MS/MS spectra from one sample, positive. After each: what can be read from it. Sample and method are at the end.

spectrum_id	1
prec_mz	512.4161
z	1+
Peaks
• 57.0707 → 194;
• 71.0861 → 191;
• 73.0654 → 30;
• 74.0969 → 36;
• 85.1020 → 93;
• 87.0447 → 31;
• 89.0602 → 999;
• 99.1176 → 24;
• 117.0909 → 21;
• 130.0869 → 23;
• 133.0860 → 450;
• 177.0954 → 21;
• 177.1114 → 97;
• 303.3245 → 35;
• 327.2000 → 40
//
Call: [M+NH4]+ of C26H54O8; a weak lead is Dodecylheptaglycol, CCCCCCCCCCCCOCCOCCOCCOCCOCCOCCOCCO or something close to it. (p = 0.53). Observed at 10.4 min.
Peak assignments: 133.0860: C6H13O3+; 89.0602: C4H9O2+; 85.1020: C6H13+; 71.0861: C5H11+; 57.0707: C4H9+
Structure candidates for C26H54O8 [M+NH4]+, most likely first: Dodecylheptaglycol, CCCCCCCCCCCCOCCOCCOCCOCCOCCOCCOCCO: 0.53; none of these: 0.47

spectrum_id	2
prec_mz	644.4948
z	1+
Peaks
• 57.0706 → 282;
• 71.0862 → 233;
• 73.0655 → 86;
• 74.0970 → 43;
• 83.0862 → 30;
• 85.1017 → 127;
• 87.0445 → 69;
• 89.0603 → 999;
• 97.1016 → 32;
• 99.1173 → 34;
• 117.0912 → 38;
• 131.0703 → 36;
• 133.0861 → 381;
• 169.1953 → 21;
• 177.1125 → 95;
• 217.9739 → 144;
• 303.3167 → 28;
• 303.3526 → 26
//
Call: [M+NH4]+ of C32H66O11; a weak lead is CCCCCCCCCCCCOCCOCCOCCOCCOCCOCCOCCOCCOCCOCCO or something close to it. Likely class: Organooxygen compounds. (p = 0.53). Observed at 10.4 min.
Peak assignments: 177.1125: C8H17O4+; 133.0861: C6H13O3+; 89.0603: C4H9O2+; 87.0445: C4H7O2+; 85.1017: C6H13+; 73.0655: C4H9O+; 71.0862: C5H11+; 57.0706: C4H9+
Structure candidates for C32H66O11 [M+NH4]+, most likely first: CCCCCCCCCCCCOCCOCCOCCOCCOCCOCCOCCOCCOCCOCCO: 0.53; none of these: 0.47

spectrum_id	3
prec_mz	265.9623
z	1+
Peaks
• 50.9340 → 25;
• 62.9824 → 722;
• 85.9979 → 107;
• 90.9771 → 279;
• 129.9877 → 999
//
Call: Likely inorganic or metal-containing ion. (p = 0.80). Observed at 10.6 min.

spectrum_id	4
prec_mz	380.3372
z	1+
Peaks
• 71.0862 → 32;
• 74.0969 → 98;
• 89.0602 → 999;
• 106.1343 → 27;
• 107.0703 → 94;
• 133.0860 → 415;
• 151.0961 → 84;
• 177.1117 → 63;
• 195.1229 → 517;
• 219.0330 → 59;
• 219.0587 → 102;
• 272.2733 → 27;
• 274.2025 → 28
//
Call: [M+NH4]+ of C20H42O5; a weak lead is 3,6,9,12-Tetraoxatetracosan-1-ol, CCCCCCCCCCCCOCCOCCOCCOCCO or something close to it. (p = 0.68). Observed at 10.4 min.
Peak assignments: 195.1229: C8H19O5+ (C12H27N lost); 151.0961: C6H15O4+; 107.0703: C4H11O3+
Structure candidates for C20H42O5 [M+NH4]+, most likely first: 3,6,9,12-Tetraoxatetracosan-1-ol, CCCCCCCCCCCCOCCOCCOCCOCCO: 0.68; 2-[2-[2-(2-dodecan-2-yloxyethoxy)ethoxy]ethoxy]ethanol, CCCCCCCCCCC(C)OCCOCCOCCOCCO: 0.09; 2-[2-[2-(2-dodecan-3-yloxyethoxy)ethoxy]ethoxy]ethanol, CCCCCCCCCC(CC)OCCOCCOCCOCCO: 0.06; none of these: 0.17

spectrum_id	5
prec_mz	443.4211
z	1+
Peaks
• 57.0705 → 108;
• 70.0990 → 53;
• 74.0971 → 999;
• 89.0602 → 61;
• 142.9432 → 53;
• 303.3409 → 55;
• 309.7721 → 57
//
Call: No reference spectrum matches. Candidate ion formulas, none certain: C26H55N2O3+, score 0.59. The first would be C26H54N2O3 as [M+H]+. Assuming C26H55N2O3+: peaks explained: 74.0971 C4H12N+, 57.0705 C4H9+. Observed at 10.3 min.

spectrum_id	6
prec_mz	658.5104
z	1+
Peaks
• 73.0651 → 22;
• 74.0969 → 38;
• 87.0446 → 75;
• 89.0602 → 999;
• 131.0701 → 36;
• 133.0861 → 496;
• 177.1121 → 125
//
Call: Ion C33H72NO11+, likely [M+NH4]+ of C33H68O11; structure open. (p = 0.78). Observed at 10.5 min.
Peak assignments: 177.1121: C8H17O4+; 133.0861: C6H13O3+; 89.0602: C4H9O2+; 87.0446: C4H7O2+
Structure candidates for C33H68O11 [M+NH4]+, most likely first: C13-Alcohol-10-ethoxylate, CCCCCCCCCCCCCOCCOCCOCCOCCOCCOCCOCCOCCOCCOCCO: 0.23; CCCCCCCCCCCC(C)OCCOCCOCCOCCOCCOCCOCCOCCOCCOCCO: 0.20; CC(C)CCCCCCCCCCOCCOCCOCCOCCOCCOCCOCCOCCOCCOCCO: 0.05; none of these: 0.52

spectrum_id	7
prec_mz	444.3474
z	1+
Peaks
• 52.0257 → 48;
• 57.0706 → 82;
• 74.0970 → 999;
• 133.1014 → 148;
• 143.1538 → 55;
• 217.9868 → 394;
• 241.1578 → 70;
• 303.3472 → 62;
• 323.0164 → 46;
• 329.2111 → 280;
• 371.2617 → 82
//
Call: Ion C28H46NO3+, likely [M+H]+ of C28H45NO3; structure open. (p = 0.77). Observed at 10.5 min.
Peak assignments: 329.2111: C21H29O3+ (C7H17N lost); 133.1014: C10H13+; 74.0970: C4H12N+; 57.0706: C4H9+
Structure candidates for C28H45NO3 [M+H]+, most likely first: CC(C)CNC(=O)CCC(C)C1CCC2C3C(=O)CC4CC(=O)CCC4(C)C3CCC12C (in silico): 0.15; CC1CC2NC(=O)C=CC2(C)C2CCC3(C)C(C(C)CCC(=O)OC(C)(C)C)CCC3C12: 0.03; none of these: 0.82

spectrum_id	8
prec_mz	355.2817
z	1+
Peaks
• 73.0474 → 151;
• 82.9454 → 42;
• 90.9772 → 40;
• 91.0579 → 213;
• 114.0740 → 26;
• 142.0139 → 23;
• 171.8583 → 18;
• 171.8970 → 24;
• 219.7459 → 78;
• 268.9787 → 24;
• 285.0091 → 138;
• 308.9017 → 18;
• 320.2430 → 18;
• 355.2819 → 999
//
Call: Likely siloxane background ion. (p = 0.95). Observed at 10.5 min.

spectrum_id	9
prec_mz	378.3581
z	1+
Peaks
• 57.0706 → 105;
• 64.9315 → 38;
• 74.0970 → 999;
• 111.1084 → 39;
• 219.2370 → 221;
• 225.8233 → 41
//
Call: Ion formula probably C21H48NO4+. (p = 0.68). Observed at 10.3 min.
Peak assignments: 57.0706: C4H9+

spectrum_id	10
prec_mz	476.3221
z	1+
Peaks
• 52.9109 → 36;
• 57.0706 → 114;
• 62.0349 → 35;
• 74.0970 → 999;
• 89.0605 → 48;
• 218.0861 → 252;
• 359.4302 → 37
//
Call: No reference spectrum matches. No formula scored well. Observed at 10.5 min.

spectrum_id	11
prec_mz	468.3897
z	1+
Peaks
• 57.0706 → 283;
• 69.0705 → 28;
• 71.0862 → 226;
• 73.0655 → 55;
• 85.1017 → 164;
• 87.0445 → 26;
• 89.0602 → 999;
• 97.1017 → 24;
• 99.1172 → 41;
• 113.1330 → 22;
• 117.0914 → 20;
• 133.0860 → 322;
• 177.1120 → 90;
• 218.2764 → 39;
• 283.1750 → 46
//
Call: [M+NH4]+ of C24H50O7; a weak lead is Hexaethylene glycol monododecyl ether, CCCCCCCCCCCCOCCOCCOCCOCCOCCOCCO or something close to it. (p = 0.57). Observed at 10.5 min.
Peak assignments: 283.1750: C12H27O7+ (C12H27N lost); 99.1172: C7H15+; 85.1017: C6H13+; 73.0655: C4H9O+; 71.0862: C5H11+; 57.0706: C4H9+
Structure candidates for C24H50O7 [M+NH4]+, most likely first: Hexaethylene glycol monododecyl ether, CCCCCCCCCCCCOCCOCCOCCOCCOCCOCCO: 0.57; none of these: 0.43

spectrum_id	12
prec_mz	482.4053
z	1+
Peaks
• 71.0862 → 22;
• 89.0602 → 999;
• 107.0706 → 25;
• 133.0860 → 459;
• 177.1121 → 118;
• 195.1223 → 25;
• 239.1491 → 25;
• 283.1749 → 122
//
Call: Ion C25H56NO7+, likely [M+NH4]+ of C25H52O7; structure open. (p = 0.89). Observed at 10.6 min.
Peak assignments: 283.1749: C12H27O7+ (C13H29N lost)
Structure candidates for C25H52O7 [M+NH4]+, most likely first: CCCCCCCCCCCCCOCCOCCOCCOCCOCCOCCO: 0.27; CCCCCCCCCCCC(C)OCCOCCOCCOCCOCCOCCO (in silico): 0.08; none of these: 0.65

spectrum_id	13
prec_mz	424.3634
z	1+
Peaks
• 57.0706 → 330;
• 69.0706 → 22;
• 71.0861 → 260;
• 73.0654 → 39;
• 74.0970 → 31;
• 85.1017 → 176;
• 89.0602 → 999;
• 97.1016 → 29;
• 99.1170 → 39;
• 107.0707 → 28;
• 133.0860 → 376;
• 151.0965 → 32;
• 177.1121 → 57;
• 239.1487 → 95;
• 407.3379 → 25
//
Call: [M+NH4]+ of C22H46O6; a weak lead is Laureth-5, CCCCCCCCCCCCOCCOCCOCCOCCOCCO or something close to it. Likely class: Organooxygen compounds. (p = 0.69). Observed at 10.5 min.
Peak assignments: 239.1487: C10H23O6+ (C12H27N lost); 85.1017: C6H13+; 71.0861: C5H11+; 57.0706: C4H9+
Structure candidates for C22H46O6 [M+NH4]+, most likely first: Laureth-5, CCCCCCCCCCCCOCCOCCOCCOCCOCCO: 0.69; CCCCCC(C)CCCCCOCCOCCOCCOCCOCCO: 0.07; CCCCCCCCC(C)CCOCCOCCOCCOCCOCCO: 0.06; CCCCCCC(C)CCCCOCCOCCOCCOCCOCCO: 0.03; none of these: 0.15

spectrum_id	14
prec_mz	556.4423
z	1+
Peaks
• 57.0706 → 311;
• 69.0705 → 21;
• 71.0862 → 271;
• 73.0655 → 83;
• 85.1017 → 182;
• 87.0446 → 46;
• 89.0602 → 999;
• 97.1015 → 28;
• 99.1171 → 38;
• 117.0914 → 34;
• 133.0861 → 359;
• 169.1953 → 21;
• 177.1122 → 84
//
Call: [M+NH4]+ of C28H58O9; probably Octaethylene glycol monododecyl ether, CCCCCCCCCCCCOCCOCCOCCOCCOCCOCCOCCOCCO or a near isomer. (p = 0.74). Observed at 10.4 min.
Peak assignments: 177.1122: C8H17O4+; 133.0861: C6H13O3+; 89.0602: C4H9O2+; 87.0446: C4H7O2+; 85.1017: C6H13+; 73.0655: C4H9O+; 71.0862: C5H11+; 57.0706: C4H9+
Structure candidates for C28H58O9 [M+NH4]+, most likely first: Octaethylene glycol monododecyl ether, CCCCCCCCCCCCOCCOCCOCCOCCOCCOCCOCCOCCO: 0.74; none of these: 0.26

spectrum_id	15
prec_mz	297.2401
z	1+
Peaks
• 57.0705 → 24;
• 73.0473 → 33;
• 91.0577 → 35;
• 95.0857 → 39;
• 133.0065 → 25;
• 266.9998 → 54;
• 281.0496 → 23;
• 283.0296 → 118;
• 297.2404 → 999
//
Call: Likely siloxane background ion. (p = 0.95). Observed at 10.5 min.

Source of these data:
Mass spectrometer: Q Exactive
Study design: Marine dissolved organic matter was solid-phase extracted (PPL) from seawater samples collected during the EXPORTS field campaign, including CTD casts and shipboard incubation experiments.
Run type: pooled QC
Method: LC-MS/MS positive mode, Q Exactive
Project: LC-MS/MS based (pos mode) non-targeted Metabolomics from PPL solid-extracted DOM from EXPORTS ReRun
Keywords: dom, EXPORTS, Marine Metabolomics
